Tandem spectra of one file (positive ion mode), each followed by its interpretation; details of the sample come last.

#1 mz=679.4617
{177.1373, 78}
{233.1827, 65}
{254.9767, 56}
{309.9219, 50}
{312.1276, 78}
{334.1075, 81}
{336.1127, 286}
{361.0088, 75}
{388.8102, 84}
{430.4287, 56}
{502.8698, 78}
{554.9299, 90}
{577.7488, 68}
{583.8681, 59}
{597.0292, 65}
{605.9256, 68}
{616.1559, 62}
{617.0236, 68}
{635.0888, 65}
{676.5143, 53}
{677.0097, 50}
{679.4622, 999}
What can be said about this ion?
Best ion formula, uncertain: C33H68NaO12+. This ion alone may not settle the call. Observed at 320 s.

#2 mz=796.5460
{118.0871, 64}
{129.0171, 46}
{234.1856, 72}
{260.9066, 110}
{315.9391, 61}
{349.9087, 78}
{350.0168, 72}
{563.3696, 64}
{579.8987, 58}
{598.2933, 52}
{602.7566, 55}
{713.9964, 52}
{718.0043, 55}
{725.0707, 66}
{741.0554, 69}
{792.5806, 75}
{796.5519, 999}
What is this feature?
Best ion formula, uncertain: C42H80NNaO9P+. This ion alone may not settle the call. Observed at 351 s.

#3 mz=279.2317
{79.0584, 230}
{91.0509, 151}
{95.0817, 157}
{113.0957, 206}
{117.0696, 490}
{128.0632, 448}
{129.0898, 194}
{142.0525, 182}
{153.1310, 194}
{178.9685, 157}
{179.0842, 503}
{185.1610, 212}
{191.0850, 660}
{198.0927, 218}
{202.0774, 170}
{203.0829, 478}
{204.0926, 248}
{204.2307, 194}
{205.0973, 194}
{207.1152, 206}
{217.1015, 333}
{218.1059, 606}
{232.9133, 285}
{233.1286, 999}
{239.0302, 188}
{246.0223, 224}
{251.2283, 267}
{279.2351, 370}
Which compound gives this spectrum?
Best ion formula, uncertain: C18H31O2+. Observed at 293 s.

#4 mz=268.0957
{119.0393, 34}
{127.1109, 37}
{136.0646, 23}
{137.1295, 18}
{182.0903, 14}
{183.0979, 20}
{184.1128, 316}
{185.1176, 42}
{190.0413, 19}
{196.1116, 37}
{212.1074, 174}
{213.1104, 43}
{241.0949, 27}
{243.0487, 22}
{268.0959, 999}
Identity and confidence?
Best ion formula, uncertain: C16H14NO3+. A better scan would help confirm this. (p = 0.87). Observed at 303 s.
Structure candidates for C16H15NO4 [M+H-H2O]+, most likely first: Coumarin 343, O=C(O)c1cc2cc3c4c(c2oc1=O)CCCN4CCC3 0.30; other 0.70
Fragment ions: m/z 268.0959 C16H14NO3+ (precursor); m/z 212.1074 C14H14NO+ loss of C2O2; m/z 196.1116 C14H14N+ loss of C2O3; m/z 184.1128 C13H14N+ loss of C3O3

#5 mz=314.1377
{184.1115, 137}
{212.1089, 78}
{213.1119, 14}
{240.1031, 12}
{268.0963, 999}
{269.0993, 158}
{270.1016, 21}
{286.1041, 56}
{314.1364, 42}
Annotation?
[M+H]+ of C18H19NO4, probably Coumarin 314, CCOC(=O)c1cc2cc3c4c(c2oc1=O)CCCN4CCC3. Class: Coumarins and derivatives. (p = 0.89). Observed at 303 s.
Structure candidates for C18H19NO4 [M+H]+, most likely first: Coumarin 314, CCOC(=O)c1cc2cc3c4c(c2oc1=O)CCCN4CCC3 0.89; other 0.11
Fragment ions: m/z 314.1364 C18H20NO4+ (precursor); m/z 268.0963 C16H14NO3+ loss of C2H6O; m/z 184.1115 C13H14N+

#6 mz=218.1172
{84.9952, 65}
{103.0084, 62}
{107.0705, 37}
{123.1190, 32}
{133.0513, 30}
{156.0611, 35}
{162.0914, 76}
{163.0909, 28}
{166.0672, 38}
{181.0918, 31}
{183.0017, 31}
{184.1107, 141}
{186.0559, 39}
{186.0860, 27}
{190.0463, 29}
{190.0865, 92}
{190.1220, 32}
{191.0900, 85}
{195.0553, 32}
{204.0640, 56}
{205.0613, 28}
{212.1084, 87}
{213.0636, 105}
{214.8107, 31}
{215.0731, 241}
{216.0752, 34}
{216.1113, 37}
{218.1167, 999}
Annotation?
Best ion formula, uncertain: C13H16NO2+. Observed at 308 s.

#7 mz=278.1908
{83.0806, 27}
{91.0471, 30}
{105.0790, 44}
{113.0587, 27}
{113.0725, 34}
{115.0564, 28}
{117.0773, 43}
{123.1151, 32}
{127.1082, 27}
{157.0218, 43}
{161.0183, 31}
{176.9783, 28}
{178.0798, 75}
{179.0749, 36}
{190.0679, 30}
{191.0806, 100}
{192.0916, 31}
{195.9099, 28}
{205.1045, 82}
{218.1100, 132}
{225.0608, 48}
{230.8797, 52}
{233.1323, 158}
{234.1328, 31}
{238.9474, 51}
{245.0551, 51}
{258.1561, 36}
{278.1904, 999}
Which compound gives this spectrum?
Ion formula C20H24N+; adduct and structure open. Observed at 301 s.

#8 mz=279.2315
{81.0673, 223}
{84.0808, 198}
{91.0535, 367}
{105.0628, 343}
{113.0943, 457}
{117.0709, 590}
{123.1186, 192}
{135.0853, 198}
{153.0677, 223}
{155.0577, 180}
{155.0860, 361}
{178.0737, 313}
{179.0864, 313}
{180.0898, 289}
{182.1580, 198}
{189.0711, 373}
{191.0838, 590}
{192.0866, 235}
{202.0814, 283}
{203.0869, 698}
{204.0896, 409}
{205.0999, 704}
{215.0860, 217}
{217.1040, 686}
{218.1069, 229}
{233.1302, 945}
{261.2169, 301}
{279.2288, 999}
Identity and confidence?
By mass alone: 91.0535 C7H7+. Often a marker: 91.0535 (benzyl or tropylium); isomers are possible. No formula scored well. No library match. Observed at 292 s.

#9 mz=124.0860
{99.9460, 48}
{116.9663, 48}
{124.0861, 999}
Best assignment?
Ion formula C6H10N3+; adduct and structure open. A better scan would help confirm this. Observed at 337 s.

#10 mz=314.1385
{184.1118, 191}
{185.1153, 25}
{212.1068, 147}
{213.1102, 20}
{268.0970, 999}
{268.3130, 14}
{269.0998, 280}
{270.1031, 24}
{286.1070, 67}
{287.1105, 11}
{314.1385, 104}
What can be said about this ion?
[M+H]+ of C18H19NO4, probably Coumarin 314, CCOC(=O)c1cc2cc3c4c(c2oc1=O)CCCN4CCC3. (p = 0.88). Observed at 305 s.
Structure candidates for C18H19NO4 [M+H]+, most likely first: Coumarin 314, CCOC(=O)c1cc2cc3c4c(c2oc1=O)CCCN4CCC3 0.88; other 0.12
Fragment ions: m/z 314.1385 C18H20NO4+ (precursor); m/z 286.1070 C16H16NO4+ loss of C2H4; m/z 268.0970 C16H14NO3+ loss of C2H6O; m/z 212.1068 C14H14NO+; m/z 184.1118 C13H14N+

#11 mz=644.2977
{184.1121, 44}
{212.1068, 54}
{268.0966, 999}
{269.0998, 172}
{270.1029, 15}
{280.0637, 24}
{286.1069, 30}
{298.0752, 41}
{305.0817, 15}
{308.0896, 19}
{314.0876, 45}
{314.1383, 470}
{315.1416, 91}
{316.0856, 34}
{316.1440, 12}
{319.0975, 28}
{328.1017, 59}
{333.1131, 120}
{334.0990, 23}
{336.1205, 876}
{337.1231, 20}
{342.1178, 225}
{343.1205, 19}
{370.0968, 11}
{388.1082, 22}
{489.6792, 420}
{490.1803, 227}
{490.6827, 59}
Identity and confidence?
[2M+NH4]+ of C18H19NO4, probably Coumarin 314, CCOC(=O)c1cc2cc3c4c(c2oc1=O)CCCN4CCC3. Class: Coumarins and derivatives. This ion alone may not settle the call. (p = 0.81). Observed at 306 s.
Fragment ions: m/z 342.1178 C15H20NO8+; m/z 333.1131 C21H17O4+; m/z 328.1017 C14H18NO8+; m/z 314.1383 C18H20NO4+; m/z 314.0876 C13H16NO8+; m/z 268.0966 C16H14NO3+ (piece *C(=O)c1cc2cc3c4c(c2oc1=O)CCCN4CCC3); m/z 212.1068 C14H14NO+; m/z 184.1121 C13H14N+

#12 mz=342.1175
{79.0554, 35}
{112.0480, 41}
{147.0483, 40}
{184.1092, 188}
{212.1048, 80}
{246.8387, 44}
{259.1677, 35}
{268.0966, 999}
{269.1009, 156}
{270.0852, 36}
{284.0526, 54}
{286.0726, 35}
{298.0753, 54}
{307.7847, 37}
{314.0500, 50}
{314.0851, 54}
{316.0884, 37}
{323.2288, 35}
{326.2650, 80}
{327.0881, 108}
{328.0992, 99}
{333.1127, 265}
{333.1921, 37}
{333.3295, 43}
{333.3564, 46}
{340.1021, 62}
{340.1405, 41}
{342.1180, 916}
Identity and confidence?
Likely metal adduct ion. (p = 0.51). Observed at 307 s.

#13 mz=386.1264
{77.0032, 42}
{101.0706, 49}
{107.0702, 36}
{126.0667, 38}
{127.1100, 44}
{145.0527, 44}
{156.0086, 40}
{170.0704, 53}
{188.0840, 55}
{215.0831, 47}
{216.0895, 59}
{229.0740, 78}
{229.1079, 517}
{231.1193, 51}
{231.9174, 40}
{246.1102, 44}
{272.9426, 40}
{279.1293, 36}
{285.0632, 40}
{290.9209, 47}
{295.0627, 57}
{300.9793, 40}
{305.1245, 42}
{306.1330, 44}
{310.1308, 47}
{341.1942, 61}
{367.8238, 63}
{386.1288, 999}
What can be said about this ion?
Likely formula C18H19N5O3S ([M+H]+, ion C18H20N5O3S+). A better scan would help confirm this. (p = 0.85). Observed at 296 s.
Fragment ions: m/z 386.1288 C18H20N5O3S+ (precursor); m/z 306.1330 C17H16N5O+ loss of CH4O2S; m/z 295.0627 C15H11N4OS+ loss of C3H9NO2; m/z 231.1193 C15H19S+; m/z 229.1079 C12H13N4O+; m/z 229.0740 C8H13N4O2S+; m/z 188.0840 C7H14N3OS+; m/z 126.0667 C5H8N3O+; m/z 107.0702 C4H11O3+; m/z 101.0706 C4H9N2O+

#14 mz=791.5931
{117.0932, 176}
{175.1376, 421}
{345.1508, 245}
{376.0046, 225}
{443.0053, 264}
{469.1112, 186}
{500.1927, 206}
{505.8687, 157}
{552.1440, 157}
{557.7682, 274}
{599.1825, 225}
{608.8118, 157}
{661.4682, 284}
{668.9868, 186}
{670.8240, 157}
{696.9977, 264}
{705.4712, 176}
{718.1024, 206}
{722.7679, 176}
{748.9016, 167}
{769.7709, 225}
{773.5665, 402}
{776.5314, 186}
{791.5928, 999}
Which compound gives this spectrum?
Best ion formula, uncertain: C42H84N2O9P+. A better scan would help confirm this. Some main peaks are unassigned, so the spectrum may be mixed. Observed at 352 s.

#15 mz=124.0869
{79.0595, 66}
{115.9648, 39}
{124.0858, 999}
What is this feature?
Best ion formula, uncertain: C6H10N3+. A better scan would help confirm this. Observed at 327 s.

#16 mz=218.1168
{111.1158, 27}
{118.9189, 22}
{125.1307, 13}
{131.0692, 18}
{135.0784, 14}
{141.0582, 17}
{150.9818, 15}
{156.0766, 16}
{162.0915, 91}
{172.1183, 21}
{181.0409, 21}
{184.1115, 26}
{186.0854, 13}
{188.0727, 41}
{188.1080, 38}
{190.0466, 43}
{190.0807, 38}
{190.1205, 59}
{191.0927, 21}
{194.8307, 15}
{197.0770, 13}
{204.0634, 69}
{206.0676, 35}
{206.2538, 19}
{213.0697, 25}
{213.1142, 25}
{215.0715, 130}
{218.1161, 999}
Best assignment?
Best ion formula, uncertain: C13H16NO2+. Observed at 309 s.

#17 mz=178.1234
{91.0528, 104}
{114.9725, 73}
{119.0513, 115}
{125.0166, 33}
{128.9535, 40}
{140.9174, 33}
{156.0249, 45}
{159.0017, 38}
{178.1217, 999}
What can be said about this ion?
Best ion formula, uncertain: C11H16NO+. A better scan would help confirm this. Observed at 289 s.

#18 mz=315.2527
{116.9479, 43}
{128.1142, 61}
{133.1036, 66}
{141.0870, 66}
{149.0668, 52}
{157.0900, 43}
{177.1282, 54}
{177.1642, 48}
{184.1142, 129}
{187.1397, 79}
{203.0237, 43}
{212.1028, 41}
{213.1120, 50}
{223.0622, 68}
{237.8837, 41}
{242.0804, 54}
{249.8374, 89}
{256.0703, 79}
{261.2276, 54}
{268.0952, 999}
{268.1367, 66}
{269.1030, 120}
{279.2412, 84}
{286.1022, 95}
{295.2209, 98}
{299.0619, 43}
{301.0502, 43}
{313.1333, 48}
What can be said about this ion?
Best ion formula, uncertain: C18H35O4+. A better scan would help confirm this. Some main peaks are unassigned, so the spectrum may be mixed. Observed at 334 s.

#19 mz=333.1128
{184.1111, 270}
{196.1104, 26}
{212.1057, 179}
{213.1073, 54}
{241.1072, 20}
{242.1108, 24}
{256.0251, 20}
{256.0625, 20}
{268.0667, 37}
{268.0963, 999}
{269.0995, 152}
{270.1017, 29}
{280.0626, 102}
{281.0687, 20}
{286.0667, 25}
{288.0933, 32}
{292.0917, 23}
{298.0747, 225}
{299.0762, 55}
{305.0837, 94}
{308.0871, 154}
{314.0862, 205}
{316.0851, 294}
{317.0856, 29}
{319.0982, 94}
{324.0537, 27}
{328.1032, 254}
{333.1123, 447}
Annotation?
Likely metal adduct ion. (p = 0.62). Observed at 307 s.

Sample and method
Organism listed for the study: Homo sapiens
Instrument: maXis
Study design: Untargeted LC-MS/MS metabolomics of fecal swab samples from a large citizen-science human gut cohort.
Study: AmericanGut3K dataset
